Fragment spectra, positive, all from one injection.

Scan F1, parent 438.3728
57.0692=0.45 [C4H9+] 60.0439=0.25 [C2H6NO+] 69.0701=1.00 [C5H9+] 83.0862=0.52 [C6H11+] 84.0439=0.27 [C4H6NO+] 93.0701=0.36 [C7H9+] 119.0855=0.22 [C9H11+] 121.0998=0.21 159.1156=0.50 162.1283=0.19 [C11H16N+] 176.1422=0.28 187.1508=0.21 255.2059=0.34 281.1590=0.20
Assignment: Ion formula probably C30H48NO+. A better scan would help confirm this. (p = 0.76). Observed at 841 s.

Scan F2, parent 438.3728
56.0496=0.45 [C3H6N+] 57.0694=0.41 [C4H9+] 65.0379=0.45 [C5H5+] 69.0702=1.00 [C5H9+] 81.0700=0.31 [C6H9+] 91.0536=0.34 [C7H7+] 105.0700=0.54 [C8H9+] 108.0793=0.30 120.0884=0.38 131.0843=0.48 147.1165=0.45 [C11H15+] 154.0618=0.38 168.0934=0.37 [C13H12+•] 286.9273=0.35
Assignment: Ion formula probably C30H48NO+. A better scan would help confirm this. (p = 0.80). Observed at 841 s.

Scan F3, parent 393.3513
57.0709=0.50 69.0700=1.00 [C5H9+] 71.0846=0.42 [C5H11+] 109.1002=0.63 [C8H13+] 133.1003=0.58 [C10H13+] 137.1311=0.54 145.1005=0.44 [C11H13+] 157.1010=0.94 [C12H13+] 163.1446=0.39 197.1301=0.51 201.1616=0.47 273.2603=0.34 309.2572=0.42 [C23H33+ (C6H12 lost)] 393.3500=0.48 [C29H45+ precursor]
Assignment: Ion formula probably C29H45+. (p = 0.57). Observed at 841 s.

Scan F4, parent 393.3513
55.0537=0.64 [C4H7+] 57.0693=0.74 [C4H9+] 69.0706=0.95 [C5H9+] 91.0541=0.57 [C7H7+] 93.0698=0.52 [C7H9+] 109.1003=0.99 [C8H13+] 119.0852=1.00 [C9H11+] 131.0829=0.56 133.0988=0.49 147.1180=0.70 161.1314=0.57 [C12H17+] 236.1396=0.59 237.1628=0.63 [C18H21+] 247.1490=0.56
Assignment: Ion formula probably C29H45+. (p = 0.57). Observed at 841 s.

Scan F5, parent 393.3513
55.0547=0.71 [C4H7+] 79.0542=0.43 [C6H7+] 80.0569=0.49 81.0705=1.00 [C6H9+] 82.0645=0.25 83.0849=0.39 [C6H11+] 91.0539=0.42 [C7H7+] 93.0705=0.76 [C7H9+] 105.0690=0.83 [C8H9+] 123.1155=0.37 141.0695=0.33 [C11H9+] 153.0479=0.36 193.0906=0.54 195.1133=0.26
Assignment: Ion formula probably C29H45+. A better scan would help confirm this. (p = 0.84). Observed at 842 s.

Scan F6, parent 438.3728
55.0536=0.82 [C4H7+] 57.0690=0.59 [C4H9+] 69.0696=0.78 [C5H9+] 83.0855=0.35 [C6H11+] 91.0538=1.00 [C7H7+] 93.0689=0.42 [C7H9+] 95.0863=0.70 [C7H11+] 105.0705=0.34 [C8H9+] 115.0507=0.35 159.1167=0.55 [C12H15+] 176.1399=0.44 213.0892=0.38 256.2029=0.31 271.2246=0.34
Assignment: Ion formula probably C30H48NO+. A better scan would help confirm this. (p = 0.82). Observed at 843 s.

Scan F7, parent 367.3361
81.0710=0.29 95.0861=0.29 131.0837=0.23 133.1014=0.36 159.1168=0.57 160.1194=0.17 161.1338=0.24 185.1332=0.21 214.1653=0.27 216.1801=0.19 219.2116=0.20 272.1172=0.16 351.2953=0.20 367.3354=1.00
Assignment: Ion formula C27H43+; adduct and structure open. Observed at 843 s.

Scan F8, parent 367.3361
69.0707=0.36 [C5H9+] 71.0851=0.34 [C5H11+] 78.0437=0.33 81.0691=1.00 [C6H9+] 91.0524=0.36 95.0849=0.57 [C7H11+] 109.0999=0.73 119.0849=0.39 [C9H11+] 135.1159=0.33 [C10H15+] 143.0831=0.36 159.1158=0.32 [C12H15+] 185.0403=0.72 203.1807=0.30 294.0379=0.32
Assignment: [M+H-2H2O]+ of C27H46O2; probably 4beta-hydroxy-cholesterol (LMST01010014), CC(C)CCCC(C)C1CCC2C3CC=C4C(O)C(O)CCC4(C)C3CCC12C or a near isomer. (p = 0.87). Observed at 843 s.
Chance of each structure: 4beta-hydroxy-cholesterol (LMST01010014), CC(C)CCCC(C)C1CCC2C3CC=C4C(O)C(O)CCC4(C)C3CCC12C as [M+H-2H2O]+ 32% | 7alpha-Hydroxycholesterol, CC(C)CCCC(C)C1CCC2C3C(O)C=C4CC(O)CCC4(C)C3CCC12C as [M+H-2H2O]+ 10% | cholest-5-ene-3beta,24-diol, CC(C)C(O)CCC(C)C1CCC2C3CC=C4CC(O)CCC4(C)C3CCC12C as [M+H-2H2O]+ 9% | 25-Hydroxycholesterol, CC(CCCC(C)(C)O)C1CCC2C3CC=C4CC(O)CCC4(C)C3CCC12C as [M+H-2H2O]+ 8% | CC(C)CCCC(C)C1CCC2C3C=CC4=CC=CCC4(C)C3CCC12C as [M+H]+ 6% | something else 35%

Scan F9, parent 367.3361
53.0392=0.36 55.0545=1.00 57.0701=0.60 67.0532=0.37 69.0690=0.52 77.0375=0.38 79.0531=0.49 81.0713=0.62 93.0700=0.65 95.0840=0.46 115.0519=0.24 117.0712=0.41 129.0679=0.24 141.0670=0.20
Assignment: Ion formula C27H43+; adduct and structure open. Observed at 843 s.

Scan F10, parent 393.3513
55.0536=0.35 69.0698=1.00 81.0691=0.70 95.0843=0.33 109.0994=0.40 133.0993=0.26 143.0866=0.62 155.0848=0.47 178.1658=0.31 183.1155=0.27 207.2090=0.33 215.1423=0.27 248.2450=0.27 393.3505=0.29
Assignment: Ion formula probably C29H45+. Observed at 843 s.

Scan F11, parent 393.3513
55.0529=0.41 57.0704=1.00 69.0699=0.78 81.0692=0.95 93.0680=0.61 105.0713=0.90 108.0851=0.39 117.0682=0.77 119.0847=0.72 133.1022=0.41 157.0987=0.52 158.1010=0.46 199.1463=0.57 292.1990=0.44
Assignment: Ion formula probably C29H45+. A better scan would help confirm this. Observed at 843 s.

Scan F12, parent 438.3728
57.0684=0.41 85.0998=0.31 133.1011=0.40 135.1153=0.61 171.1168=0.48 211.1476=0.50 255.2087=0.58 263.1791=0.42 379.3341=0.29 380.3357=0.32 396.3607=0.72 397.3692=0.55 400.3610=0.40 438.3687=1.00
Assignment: Neutral losses: C2H2O to 396.3607. Fragments with one fitting formula: 171.1168 C13H15+, 133.1011 C10H13+. No formula scored well. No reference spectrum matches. Observed at 844 s.

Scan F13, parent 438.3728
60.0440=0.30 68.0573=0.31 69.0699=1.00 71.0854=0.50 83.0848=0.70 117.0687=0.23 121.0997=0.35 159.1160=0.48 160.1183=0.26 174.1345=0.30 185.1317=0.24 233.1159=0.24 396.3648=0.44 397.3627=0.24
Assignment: Ion formula probably C30H48NO+. A better scan would help confirm this. Observed at 844 s.

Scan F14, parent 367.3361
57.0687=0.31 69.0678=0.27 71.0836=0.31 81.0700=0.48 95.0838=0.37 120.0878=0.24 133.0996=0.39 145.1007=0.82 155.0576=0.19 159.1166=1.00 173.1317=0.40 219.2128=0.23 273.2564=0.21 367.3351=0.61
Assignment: Ion formula C27H43+; adduct and structure open. Observed at 844 s.

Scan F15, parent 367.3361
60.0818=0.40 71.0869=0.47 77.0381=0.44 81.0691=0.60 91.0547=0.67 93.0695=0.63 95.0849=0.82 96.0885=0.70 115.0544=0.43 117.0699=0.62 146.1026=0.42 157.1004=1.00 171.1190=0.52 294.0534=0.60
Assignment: Ion formula probably C27H43+. Observed at 844 s.

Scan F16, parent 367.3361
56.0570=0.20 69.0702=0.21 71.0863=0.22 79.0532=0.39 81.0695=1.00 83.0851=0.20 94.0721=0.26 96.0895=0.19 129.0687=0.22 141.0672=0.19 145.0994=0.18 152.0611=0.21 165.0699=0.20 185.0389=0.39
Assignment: [M+H-2H2O]+ of C27H46O2; a weak lead is cholest-5-ene-3beta,24-diol, CC(C)C(O)CCC(C)C1CCC2C3CC=C4CC(O)CCC4(C)C3CCC12C or something close to it. Observed at 844 s.

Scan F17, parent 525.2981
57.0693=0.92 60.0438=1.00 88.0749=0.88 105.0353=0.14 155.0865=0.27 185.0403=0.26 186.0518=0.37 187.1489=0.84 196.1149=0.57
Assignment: Fragments with one fitting formula: 88.0749 C4H10NO+, 60.0438 C2H6NO+, 57.0693 C4H9+. No formula scored well. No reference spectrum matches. Observed at 845 s.

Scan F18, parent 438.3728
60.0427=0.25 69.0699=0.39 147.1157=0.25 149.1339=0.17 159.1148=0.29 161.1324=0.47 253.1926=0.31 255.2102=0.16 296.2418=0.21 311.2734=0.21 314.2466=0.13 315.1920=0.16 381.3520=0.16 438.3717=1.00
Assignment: Ion formula probably C30H48NO+. A better scan would help confirm this. Observed at 845 s.

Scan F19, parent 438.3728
55.0545=0.73 [C4H7+] 57.0693=0.43 [C4H9+] 69.0704=1.00 [C5H9+] 77.0389=0.34 [C6H5+] 79.0532=0.77 [C6H7+] 81.0691=0.60 [C6H9+] 83.0852=0.46 [C6H11+] 96.0790=0.42 105.0689=0.39 [C8H9+] 129.0691=0.40 [C10H9+] 159.1159=0.61 [C12H15+] 163.1321=0.44 175.0796=0.39 176.1417=0.44
Assignment: Ion formula probably C30H48NO+. A better scan would help confirm this. (p = 0.78). Observed at 845 s.

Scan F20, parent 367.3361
55.0545=0.80 [C4H7+] 67.0538=0.60 [C5H7+] 77.0383=0.52 [C6H5+] 79.0548=0.57 [C6H7+] 81.0701=1.00 [C6H9+] 83.0848=0.24 [C6H11+] 91.0540=0.91 [C7H7+] 95.0833=0.23 119.0849=0.63 [C9H11+] 128.0625=0.22 [C10H8+•] 142.0786=0.36 [C11H10+•] 156.0937=0.21 [C12H12+•] 187.0586=0.20 237.1387=0.31
Assignment: Ion formula probably C27H43+. (p = 0.85). Observed at 846 s.
Chance of each structure for C27H46O2 [M+H-2H2O]+: cholest-5-ene-3beta,24-diol, CC(C)C(O)CCC(C)C1CCC2C3CC=C4CC(O)CCC4(C)C3CCC12C 24% | 25-Hydroxycholesterol, CC(CCCC(C)(C)O)C1CCC2C3CC=C4CC(O)CCC4(C)C3CCC12C 11% | 7alpha-Hydroxycholesterol, CC(C)CCCC(C)C1CCC2C3C(O)C=C4CC(O)CCC4(C)C3CCC12C 4% | something else 61%

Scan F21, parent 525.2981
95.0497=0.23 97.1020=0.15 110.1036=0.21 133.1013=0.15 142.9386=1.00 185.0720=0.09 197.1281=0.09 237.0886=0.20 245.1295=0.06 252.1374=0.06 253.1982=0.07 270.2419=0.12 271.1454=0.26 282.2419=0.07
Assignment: Fragments with one fitting formula: 133.1013 C10H13+, 97.1020 C7H13+, 95.0497 C6H7O+. No formula scored well. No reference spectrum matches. Observed at 846 s.

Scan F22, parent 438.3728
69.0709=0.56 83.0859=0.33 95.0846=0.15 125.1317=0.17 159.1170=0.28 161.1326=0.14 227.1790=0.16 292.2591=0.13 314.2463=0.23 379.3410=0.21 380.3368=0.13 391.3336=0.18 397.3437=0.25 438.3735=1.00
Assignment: Ion formula probably C30H48NO+. A better scan would help confirm this. Observed at 847 s.

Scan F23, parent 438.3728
67.0539=0.16 [C5H7+] 69.0702=1.00 [C5H9+] 81.0703=0.23 [C6H9+] 95.0839=0.15 133.0995=0.14 134.0961=0.13 [C9H12N+] 145.1004=0.17 [C11H13+] 147.1167=0.12 [C11H15+] 159.1167=0.13 [C12H15+] 169.1010=0.15 [C13H13+] 176.1438=0.21 [C12H18N+] 188.1493=0.15 396.3606=0.21 [C28H46N+ (C2H2O lost)] 398.3752=0.21
Assignment: Ion formula probably C30H48NO+. A better scan would help confirm this. (p = 0.78). Observed at 847 s.

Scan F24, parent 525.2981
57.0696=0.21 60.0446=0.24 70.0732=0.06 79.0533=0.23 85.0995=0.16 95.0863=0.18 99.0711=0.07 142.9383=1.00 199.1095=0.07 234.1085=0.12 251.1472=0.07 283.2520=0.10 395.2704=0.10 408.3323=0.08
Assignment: Fragments with one fitting formula: 95.0863 C7H11+, 79.0533 C6H7+, 60.0446 C2H6NO+, 57.0696 C4H9+. No formula scored well. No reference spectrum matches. Observed at 847 s.

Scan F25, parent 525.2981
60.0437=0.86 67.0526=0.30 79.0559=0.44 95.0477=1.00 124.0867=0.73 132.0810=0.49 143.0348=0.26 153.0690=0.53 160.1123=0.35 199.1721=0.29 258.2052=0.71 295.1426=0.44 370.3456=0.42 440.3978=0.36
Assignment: Fragments with one fitting formula: 160.1123 C11H14N+, 132.0810 C9H10N+, 124.0867 C6H10N3+, 60.0437 C2H6NO+. No formula scored well. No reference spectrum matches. Observed at 847 s.

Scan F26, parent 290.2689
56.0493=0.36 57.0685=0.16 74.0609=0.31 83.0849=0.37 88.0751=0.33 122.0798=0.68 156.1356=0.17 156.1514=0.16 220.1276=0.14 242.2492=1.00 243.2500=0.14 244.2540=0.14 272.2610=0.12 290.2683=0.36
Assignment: Ion formula C16H36NO3+; adduct and structure open. A better scan would help confirm this. Observed at 848 s.

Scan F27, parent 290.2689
56.0497=0.98 [C3H6N+] 57.0693=0.36 [C4H9+] 58.0647=0.27 [C3H8N+] 68.0485=0.26 [C4H6N+] 70.0549=0.18 74.0583=0.12 88.0762=1.00 [C4H10NO+] 110.0837=0.22 117.0683=0.19 157.0979=0.27 199.0960=0.19 211.2298=0.10 216.0027=0.30 242.2445=0.16
Assignment: Ion formula probably C16H36NO3+. (p = 0.89). Observed at 848 s.
Chance of each structure for C16H32O3 [M+NH4]+: 16-hydroxypalmitic acid, O=C(O)CCCCCCCCCCCCCCCO 30% | hydroxyhexadecanoate, CCCCCCCCCCCCCCC(O)C(=O)O 5% | 9-hydroxyhexadecanoic acid, CCCCCCCC(O)CCCCCCCC(=O)O 3% | something else 62%

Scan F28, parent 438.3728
55.0545=0.27 [C4H7+] 57.0701=0.53 [C4H9+] 67.0534=0.22 [C5H7+] 69.0696=1.00 [C5H9+] 70.0734=0.27 79.0536=0.36 [C6H7+] 81.0691=0.42 [C6H9+] 83.0857=0.43 [C6H11+] 91.0536=0.49 [C7H7+] 93.0686=0.51 95.0853=0.24 [C7H11+] 110.0966=0.17 [C7H12N+] 131.0826=0.20 142.0778=0.23 [C11H10+•]
Assignment: Ion formula probably C30H48NO+. A better scan would help confirm this. (p = 0.78). Observed at 848 s.

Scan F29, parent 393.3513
55.0544=0.21 [C4H7+] 57.0700=0.32 [C4H9+] 67.0540=0.29 [C5H7+] 69.0705=0.43 [C5H9+] 81.0696=1.00 [C6H9+] 83.0847=0.32 [C6H11+] 91.0546=0.31 [C7H7+] 93.0685=0.13 95.0845=0.21 [C7H11+] 105.0700=0.15 [C8H9+] 109.0999=0.24 133.1021=0.18 [C10H13+] 145.1009=0.28 [C11H13+] 157.1003=0.18 [C12H13+]
Assignment: Ion formula probably C29H45+. (p = 0.83). Observed at 850 s.
Chance of each structure: 7alpha-Hydroxystigmasterol, CCC(C=CC(C)C1CCC2C3C(O)C=C4CC(O)CCC4(C)C3CCC12C)C(C)C as [M+H-2H2O]+ 8% | CCC(C=CC(C)C1CCC2C3C=CC4=CC=CCC4(C)C3CCC12C)C(C)C as [M+H]+ 5% | CCC(C=CC(C)C1CCC2C3CC=C4CC(O)CC(O)C4(C)C3CCC12C)C(C)C as [M+H-2H2O]+ 5% | something else 82%

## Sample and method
Species: Tunicata
Acquired on: 6545 Q-TOF LC/MS
Preparation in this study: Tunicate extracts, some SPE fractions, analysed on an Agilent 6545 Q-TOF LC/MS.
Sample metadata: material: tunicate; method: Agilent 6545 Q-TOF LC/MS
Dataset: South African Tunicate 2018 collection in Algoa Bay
